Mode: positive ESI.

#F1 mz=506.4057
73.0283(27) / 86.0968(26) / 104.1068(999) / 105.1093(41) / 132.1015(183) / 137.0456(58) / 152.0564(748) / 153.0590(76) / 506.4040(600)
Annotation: Tentative composition C28H52N5O3+. Another ion of the same compound would help confirm this. RT 13.1 min.
Peak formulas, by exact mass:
- 506.4040 precursor
- 152.0564 C5H6N5O+
- 137.0456 C5H5N4O+
- 132.1015 C6H14NO2+
- 104.1068 C5H14NO+

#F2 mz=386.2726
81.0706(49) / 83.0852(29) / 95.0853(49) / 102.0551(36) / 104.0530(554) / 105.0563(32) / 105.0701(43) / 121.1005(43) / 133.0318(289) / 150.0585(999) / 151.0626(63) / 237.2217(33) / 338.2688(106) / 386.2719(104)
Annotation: Likely the lipid FA 16:1 amide of methionine (C21H39NO3S, [M+H]+). RT 14.9 min.
Peak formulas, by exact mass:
- 386.2719 precursor
- 338.2688 C20H36NO3+ (loss of CH4S)
- 150.0585 C5H12NO2S+
- 133.0318 C5H9O2S+
- 121.1005 C9H13+
- 105.0701 C8H9+
- 104.0530 C4H10NS+
- 95.0853 C7H11+
- 81.0706 C6H9+

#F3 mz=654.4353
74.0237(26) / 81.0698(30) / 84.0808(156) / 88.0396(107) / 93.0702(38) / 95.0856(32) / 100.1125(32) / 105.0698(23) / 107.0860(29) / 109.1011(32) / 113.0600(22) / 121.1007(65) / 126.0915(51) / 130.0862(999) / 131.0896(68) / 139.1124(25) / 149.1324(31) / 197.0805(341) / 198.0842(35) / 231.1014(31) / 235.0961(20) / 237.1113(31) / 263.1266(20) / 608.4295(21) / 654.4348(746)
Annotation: Formula candidates: C39H60NO7+, score 0.75; C34H60N3O9+, score 0.14. If C39H60NO7+: main product ions: 197.0805 C10H13O4+, 130.0862 C6H12NO2+, 126.0915 C7H12NO+, 121.1007 C9H13+, 88.0396 C3H6NO2+, 84.0808 C5H10N+. RT 14.5 min.

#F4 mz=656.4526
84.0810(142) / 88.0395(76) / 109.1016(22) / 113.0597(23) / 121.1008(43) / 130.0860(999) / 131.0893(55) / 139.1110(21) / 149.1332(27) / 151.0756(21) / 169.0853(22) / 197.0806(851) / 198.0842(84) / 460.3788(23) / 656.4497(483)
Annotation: Formula candidates: C39H62NO7+, score 0.86. Top candidate: [M+H]+ of C39H61NO7. If C39H62NO7+: main product ions: 197.0806 C10H13O4+, 130.0860 C6H12NO2+, 121.1008 C9H13+, 88.0395 C3H6NO2+, 84.0810 C5H10N+. RT 13.8 min.

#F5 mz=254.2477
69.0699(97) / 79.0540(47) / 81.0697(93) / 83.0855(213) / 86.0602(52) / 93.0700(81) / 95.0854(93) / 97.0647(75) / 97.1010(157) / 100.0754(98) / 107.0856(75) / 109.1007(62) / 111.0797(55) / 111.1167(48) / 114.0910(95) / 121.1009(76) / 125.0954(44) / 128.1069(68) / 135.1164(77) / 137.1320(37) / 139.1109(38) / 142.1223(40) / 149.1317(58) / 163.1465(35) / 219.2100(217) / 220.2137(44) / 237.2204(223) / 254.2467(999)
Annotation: Likely formula C16H31NO ([M+H]+, ion C16H32NO+). RT 14.2 min.
Peak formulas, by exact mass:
- 254.2467 precursor
- 237.2204 C16H29O+ (loss of NH3)
- 219.2100 C16H27+ (loss of H2O + NH3)
- 142.1223 C8H16NO+ (loss of C8H16)
- 139.1109 C9H15O+ (loss of C7H17N)
- 137.1320 C10H17+ (loss of C6H15NO)
- 135.1164 C10H15+ (loss of C6H17NO)
- 128.1069 C7H14NO+ (loss of C9H18)
- 125.0954 C8H13O+ (loss of C8H19N)
- 121.1009 C9H13+ (loss of C7H19NO)
- 114.0910 C6H12NO+ (loss of C10H20)
- 111.1167 C8H15+ (loss of C8H17NO)
- 111.0797 C7H11O+ (loss of C9H21N)
- 109.1007 C8H13+ (loss of C8H19NO)
- 107.0856 C8H11+ (loss of C8H21NO)
- 100.0754 C5H10NO+ (loss of C11H22)
- 97.1010 C7H13+ (loss of C9H19NO)
- 97.0647 C6H9O+ (loss of C10H23N)
- 95.0854 C7H11+ (loss of C9H21NO)
- 93.0700 C7H9+ (loss of C9H23NO)
- 86.0602 C4H8NO+ (loss of C12H24)
- 83.0855 C6H11+ (loss of C10H21NO)
- 81.0697 C6H9+ (loss of C10H23NO)
- 79.0540 C6H7+ (loss of C10H25NO)
- 69.0699 C5H9+ (loss of C11H23NO)

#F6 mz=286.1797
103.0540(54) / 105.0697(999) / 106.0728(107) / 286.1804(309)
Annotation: Tentative composition C18H24NO2+. RT 12.3 min.
Peak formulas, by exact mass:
- 286.1804 precursor
- 105.0697 C8H9+ (loss of C10H15NO2)
- 103.0540 C8H7+ (loss of C10H17NO2)

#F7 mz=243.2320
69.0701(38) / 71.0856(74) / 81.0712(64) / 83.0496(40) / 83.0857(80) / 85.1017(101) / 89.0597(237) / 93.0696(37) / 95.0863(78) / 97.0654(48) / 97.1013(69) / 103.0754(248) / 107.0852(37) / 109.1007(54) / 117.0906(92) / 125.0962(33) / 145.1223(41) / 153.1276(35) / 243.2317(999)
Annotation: A weak lead: FA 15:0, C15H30O2, [M+H]+. RT 16.0 min.
Peak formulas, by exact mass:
- 243.2317 precursor
- 145.1223 C8H17O2+ (loss of C7H14)
- 125.0962 C8H13O+ (loss of C7H18O)
- 117.0906 C6H13O2+ (loss of C9H18)
- 109.1007 C8H13+ (loss of C7H18O2)
- 107.0852 C8H11+ (loss of C7H20O2)
- 103.0754 C5H11O2+ (loss of C10H20)
- 97.1013 C7H13+ (loss of C8H18O2)
- 97.0654 C6H9O+ (loss of C9H22O)
- 95.0863 C7H11+ (loss of C8H20O2)
- 93.0696 C7H9+ (loss of C8H22O2)
- 85.1017 C6H13+ (loss of C9H18O2)
- 83.0857 C6H11+ (loss of C9H20O2)
- 83.0496 C5H7O+ (loss of C10H24O)
- 71.0856 C5H11+ (loss of C10H20O2)
- 69.0701 C5H9+ (loss of C10H22O2)

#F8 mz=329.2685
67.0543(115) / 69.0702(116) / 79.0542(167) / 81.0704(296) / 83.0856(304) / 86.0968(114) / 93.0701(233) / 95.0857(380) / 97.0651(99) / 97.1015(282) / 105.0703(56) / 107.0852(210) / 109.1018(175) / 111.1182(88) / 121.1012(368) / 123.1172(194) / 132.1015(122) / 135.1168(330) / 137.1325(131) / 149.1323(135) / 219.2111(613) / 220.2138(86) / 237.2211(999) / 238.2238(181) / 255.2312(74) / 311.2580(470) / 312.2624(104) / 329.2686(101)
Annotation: Losses from the precursor: H2O to 311.2580. Fragments with one fitting formula: 137.1325 C10H17+, 123.1172 C9H15+, 121.1012 C9H13+, 109.1018 C8H13+, 107.0852 C8H11+, 105.0703 C8H9+, 97.1015 C7H13+, 97.0651 C6H9O+, 95.0857 C7H11+, 93.0701 C7H9+, 86.0968 C5H12N+, 83.0856 C6H11+, 81.0704 C6H9+, 79.0542 C6H7+, 69.0702 C5H9+, 67.0543 C5H7+. RT 14.5 min.

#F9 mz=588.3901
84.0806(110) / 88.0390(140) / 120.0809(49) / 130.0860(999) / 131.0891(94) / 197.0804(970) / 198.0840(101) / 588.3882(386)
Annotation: Fragments with one fitting formula: 88.0390 C3H6NO2+, 84.0806 C5H10N+. RT 12.1 min.

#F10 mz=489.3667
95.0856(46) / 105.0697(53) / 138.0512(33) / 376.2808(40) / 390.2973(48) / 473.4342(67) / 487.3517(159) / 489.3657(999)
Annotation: Likely formula C27H50N2O4 ([M+Na]+, ion C27H50N2NaO4+). RT 15.7 min.

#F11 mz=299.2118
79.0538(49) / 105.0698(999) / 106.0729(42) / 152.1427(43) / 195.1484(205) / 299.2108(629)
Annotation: Formula candidates: C19H27N2O+, score 0.90. Top candidate: [M+H]+ of C19H26N2O. If C19H27N2O+: main product ions: 195.1484 C11H19N2O+, 152.1427 C10H18N+, 105.0698 C8H9+, 79.0538 C6H7+. RT 12.3 min.

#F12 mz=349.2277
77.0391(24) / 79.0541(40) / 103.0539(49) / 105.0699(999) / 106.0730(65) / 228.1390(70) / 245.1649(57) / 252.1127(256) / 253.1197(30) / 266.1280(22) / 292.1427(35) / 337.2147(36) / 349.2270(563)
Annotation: Formula candidates: C23H29N2O+, score 0.60. Top candidate: [M+H]+ of C23H28N2O. If C23H29N2O+: fragments: 245.1649 C15H21N2O+, 228.1390 C15H18NO+, 105.0699 C8H9+, 103.0539 C8H7+, 79.0541 C6H7+. RT 13.2 min.

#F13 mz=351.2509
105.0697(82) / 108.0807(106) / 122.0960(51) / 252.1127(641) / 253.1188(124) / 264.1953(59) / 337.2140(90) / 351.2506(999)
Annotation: Ion formula C19H36NaO4+; adduct and structure open. Another ion of the same compound would help confirm this. RT 14.4 min.

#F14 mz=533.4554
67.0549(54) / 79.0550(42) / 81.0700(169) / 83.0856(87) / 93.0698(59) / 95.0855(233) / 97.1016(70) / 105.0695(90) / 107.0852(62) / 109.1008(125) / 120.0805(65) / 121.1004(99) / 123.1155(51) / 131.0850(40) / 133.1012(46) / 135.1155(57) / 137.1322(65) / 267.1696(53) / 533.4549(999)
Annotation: Formula candidates: C34H61O4+, score 0.84. Top candidate: [M+H]+ of C34H60O4. If C34H61O4+: fragment formulas: 137.1322 C10H17+, 133.1012 C10H13+, 131.0850 C10H11+, 121.1004 C9H13+, 109.1008 C8H13+, 107.0852 C8H11+, 105.0695 C8H9+, 97.1016 C7H13+, 95.0855 C7H11+, 93.0698 C7H9+, 83.0856 C6H11+, 81.0700 C6H9+, 79.0550 C6H7+, 67.0549 C5H7+. RT 12.7 min.

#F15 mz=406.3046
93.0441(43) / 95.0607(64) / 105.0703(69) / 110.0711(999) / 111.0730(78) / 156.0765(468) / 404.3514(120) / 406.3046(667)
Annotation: Likely formula C23H39N3O3 ([M+H]+, ion C23H40N3O3+). Class: Carboxylic acids and derivatives. RT 12.2 min.
Peak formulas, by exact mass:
- 406.3046 precursor
- 156.0765 C6H10N3O2+
- 110.0711 C5H8N3+
- 105.0703 C8H9+
- 95.0607 C5H7N2+
- 93.0441 C5H5N2+

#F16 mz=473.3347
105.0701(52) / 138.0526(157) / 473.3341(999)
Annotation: Likely formula C26H46N2O4 ([M+Na]+, ion C26H46N2NaO4+). Class: Carboxylic acids and derivatives. Another ion of the same compound would help confirm this. RT 14.9 min.
Peak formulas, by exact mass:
- 473.3341 precursor
- 138.0526 C5H9NNaO2+
- 105.0701 C8H9+

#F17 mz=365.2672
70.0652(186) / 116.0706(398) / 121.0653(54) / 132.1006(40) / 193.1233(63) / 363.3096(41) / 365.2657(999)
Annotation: Fragments with one fitting formula: 121.0653 C8H9O+, 116.0706 C5H10NO2+, 70.0652 C4H8N+. Often a marker: 70.0652 (proline immonium); isomers are possible. RT 15.5 min.

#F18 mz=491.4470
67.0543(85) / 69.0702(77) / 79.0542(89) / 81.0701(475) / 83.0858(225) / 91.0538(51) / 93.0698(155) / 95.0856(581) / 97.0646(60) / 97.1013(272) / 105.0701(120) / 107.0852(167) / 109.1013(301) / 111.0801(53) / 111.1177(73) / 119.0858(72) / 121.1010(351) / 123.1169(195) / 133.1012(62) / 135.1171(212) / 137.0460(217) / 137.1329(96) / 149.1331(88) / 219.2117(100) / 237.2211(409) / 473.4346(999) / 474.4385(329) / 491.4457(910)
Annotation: A weak lead: FA 32:3;O, C32H58O3, [M+H]+. RT 15.6 min.
Peak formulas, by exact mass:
- 491.4457 precursor
- 473.4346 C32H57O2+ (loss of H2O)
- 237.2211 C16H29O+
- 219.2117 C16H27+
- 149.1331 C11H17+
- 137.1329 C10H17+
- 135.1171 C10H15+
- 133.1012 C10H13+
- 123.1169 C9H15+
- 121.1010 C9H13+
- 119.0858 C9H11+
- 111.1177 C8H15+
- 111.0801 C7H11O+
- 109.1013 C8H13+
- 107.0852 C8H11+
- 105.0701 C8H9+
- 97.1013 C7H13+
- 97.0646 C6H9O+
- 95.0856 C7H11+
- 93.0698 C7H9+
- 91.0538 C7H7+
- 83.0858 C6H11+
- 81.0701 C6H9+
- 79.0542 C6H7+
- 69.0702 C5H9+
- 67.0543 C5H7+

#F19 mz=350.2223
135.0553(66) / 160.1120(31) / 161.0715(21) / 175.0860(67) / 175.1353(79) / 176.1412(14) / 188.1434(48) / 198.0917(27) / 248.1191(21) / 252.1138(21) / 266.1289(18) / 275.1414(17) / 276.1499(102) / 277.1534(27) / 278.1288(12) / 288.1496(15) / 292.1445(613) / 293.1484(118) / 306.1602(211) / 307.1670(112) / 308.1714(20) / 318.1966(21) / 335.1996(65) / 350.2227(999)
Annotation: Tentatively CCc1[nH]c(C=C2N=C(c3ccc[nH]3)C=C2OC)c2c1CCCC2CC or a related isomer (C22H27N3O, [M+H]+). Class: Pyrroles. RT 12.6 min.
Chance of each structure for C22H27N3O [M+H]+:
- CCc1[nH]c(C=C2N=C(c3ccc[nH]3)C=C2OC)c2c1CCCC2CC 0.12
- COC1=CC(c2ccc[nH]2)=NC1=Cc1[nH]c(C)c2c1C(C(C)C)CCC2 (in silico) 0.07
- something else 0.81
Peak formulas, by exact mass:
- 350.2227 precursor
- 335.1996 C21H25N3O+•
- 307.1670 C19H21N3O+•
- 306.1602 C19H20N3O+ (loss of C3H8)
- 292.1445 C18H18N3O+ (loss of C4H10)
- 276.1499 C18H18N3+ (loss of C4H10O)
- 198.0917 C13H12NO+ (loss of C9H16N2)
- 188.1434 C13H18N+ (loss of C9H10N2O)
- 175.1353 C12H17N+•
- 175.0860 C10H11N2O+ (loss of C12H17N)
- 160.1120 C11H14N+ (loss of C11H14N2O)
- 135.0553 C7H7N2O+

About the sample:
Organism or sample type: Pseudoalteromonas
Instrument: impact II
Study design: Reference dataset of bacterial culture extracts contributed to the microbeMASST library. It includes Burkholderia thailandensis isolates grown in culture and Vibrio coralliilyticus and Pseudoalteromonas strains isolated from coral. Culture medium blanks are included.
Sample metadata: material: bacterial culture from coral isolate; extract: dried (lyophilized) material
Tags: microbeMAAST, Burkholderia, Virbrio
Repository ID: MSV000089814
